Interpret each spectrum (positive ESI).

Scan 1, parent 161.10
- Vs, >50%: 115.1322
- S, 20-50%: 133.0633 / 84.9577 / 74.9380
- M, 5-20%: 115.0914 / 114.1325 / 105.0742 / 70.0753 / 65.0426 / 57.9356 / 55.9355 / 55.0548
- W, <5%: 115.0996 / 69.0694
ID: Likely inorganic or metal-containing ion. This scan alone may not settle the call. Confidence 0.78. Eluted at 5.3 min.

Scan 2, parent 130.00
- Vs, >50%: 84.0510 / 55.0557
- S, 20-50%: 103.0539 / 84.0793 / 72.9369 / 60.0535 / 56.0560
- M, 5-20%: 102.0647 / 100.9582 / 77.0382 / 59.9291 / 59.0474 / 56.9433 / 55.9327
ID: Likely inorganic or metal-containing ion. This scan alone may not settle the call. Confidence 0.78. Eluted at 5.3 min.

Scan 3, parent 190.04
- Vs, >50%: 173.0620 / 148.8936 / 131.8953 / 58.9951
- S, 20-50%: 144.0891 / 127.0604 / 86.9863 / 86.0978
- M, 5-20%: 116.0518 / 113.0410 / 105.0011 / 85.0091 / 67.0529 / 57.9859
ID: Likely inorganic or metal-containing ion. This scan alone may not settle the call. Confidence 0.78. Eluted at 5.3 min.

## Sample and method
Organism or sample type: Mus musculus
Acquired on: ABI Sciex 5600 TripleTOF
Study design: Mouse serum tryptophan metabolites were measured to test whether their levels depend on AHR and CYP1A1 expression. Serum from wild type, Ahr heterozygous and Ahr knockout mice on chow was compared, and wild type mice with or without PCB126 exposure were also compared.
Treatment: none (chow diet)
Genotype: wild type
Material: serum
Run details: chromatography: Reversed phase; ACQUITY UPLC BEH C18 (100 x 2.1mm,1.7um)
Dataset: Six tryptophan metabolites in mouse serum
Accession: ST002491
